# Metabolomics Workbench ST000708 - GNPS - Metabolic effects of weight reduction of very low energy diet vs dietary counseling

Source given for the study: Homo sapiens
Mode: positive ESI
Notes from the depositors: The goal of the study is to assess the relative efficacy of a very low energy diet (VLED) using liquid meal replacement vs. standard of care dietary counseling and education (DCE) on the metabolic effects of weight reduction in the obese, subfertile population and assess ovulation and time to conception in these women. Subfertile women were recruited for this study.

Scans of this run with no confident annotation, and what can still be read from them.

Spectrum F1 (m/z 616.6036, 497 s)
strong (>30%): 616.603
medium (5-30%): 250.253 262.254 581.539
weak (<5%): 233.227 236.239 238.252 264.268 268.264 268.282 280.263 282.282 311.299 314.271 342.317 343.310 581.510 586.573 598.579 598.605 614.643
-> A weak lead: Cer 41:2;O2, C41H79NO3, [M+H-H2O]+. A better scan would help confirm this.
Assigned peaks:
  233.227 = C17H29+
  238.252 = C16H32N+
  250.253 = C17H32N+
  262.254 = C18H32N+
  264.268 = C18H34N+
  268.264 = C17H34NO+
  280.263 = C18H34NO+
  616.603 = precursor

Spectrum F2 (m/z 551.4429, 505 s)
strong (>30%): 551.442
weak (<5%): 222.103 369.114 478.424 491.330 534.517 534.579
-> Best ion formula, uncertain: C35H60NaO3+. This ion alone may not settle the call.

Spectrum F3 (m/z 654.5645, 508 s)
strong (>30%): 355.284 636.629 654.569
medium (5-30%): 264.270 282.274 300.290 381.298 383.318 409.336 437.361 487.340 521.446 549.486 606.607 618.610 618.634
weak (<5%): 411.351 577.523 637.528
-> The ion is C39H76NO6+. A better scan would help confirm this.

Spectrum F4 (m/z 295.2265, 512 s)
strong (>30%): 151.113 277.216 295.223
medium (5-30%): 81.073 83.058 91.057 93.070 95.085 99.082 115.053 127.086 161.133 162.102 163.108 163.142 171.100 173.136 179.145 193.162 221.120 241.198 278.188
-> Precursor loses H2O to 277.216. Small ions: 161.133 C12H17+, 95.085 C7H11+, 93.070 C7H9+. No confident formula. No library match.

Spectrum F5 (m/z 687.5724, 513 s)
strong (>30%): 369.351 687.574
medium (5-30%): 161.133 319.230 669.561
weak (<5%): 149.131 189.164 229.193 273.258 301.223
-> Precursor loses H2O to 669.561. Small ions: 161.133 C12H17+. Formula candidates: C39H79N2O5S+ 0.10. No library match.

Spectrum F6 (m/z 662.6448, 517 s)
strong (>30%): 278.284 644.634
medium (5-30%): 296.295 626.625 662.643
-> A weak lead: Cer 43:2;O2, C43H83NO3, [M+H]+.
Assigned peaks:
  278.284 = C19H36N+
  296.295 = C19H38NO+
  626.625 = C43H80NO+ (loss of 2 H2O)
  644.634 = C43H82NO2+ (loss of H2O)
  662.643 = precursor

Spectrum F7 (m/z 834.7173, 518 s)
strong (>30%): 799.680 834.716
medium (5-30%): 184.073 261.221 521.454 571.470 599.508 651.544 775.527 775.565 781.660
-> Best ion formula, uncertain: C51H96NO7+.
Assigned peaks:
  261.221 = C18H29O+
  521.454 = C33H61O4+
  799.680 = C51H91O6+ (loss of H2O + NH3)
  834.716 = precursor

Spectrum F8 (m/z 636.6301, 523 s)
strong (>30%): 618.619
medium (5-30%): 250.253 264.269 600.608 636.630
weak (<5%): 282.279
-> A weak lead: Cer 41:1;O2, C41H81NO3, [M+H]+.
Assigned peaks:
  250.253 = C17H32N+
  264.269 = C18H34N+
  282.279 = C18H36NO+
  600.608 = C41H78NO+ (loss of 2 H2O)
  618.619 = C41H80NO2+ (loss of H2O)
  636.630 = precursor
